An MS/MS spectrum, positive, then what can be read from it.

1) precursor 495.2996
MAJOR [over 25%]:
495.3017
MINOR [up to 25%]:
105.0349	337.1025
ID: Ion formula C29H45NaO3P+; adduct and structure open. This ion alone may not settle the call. Retention time: 9.3 min.

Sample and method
Instrument: maXis
Method: C18 RP-UPLC maXis Impact positive mode
Run type: blank
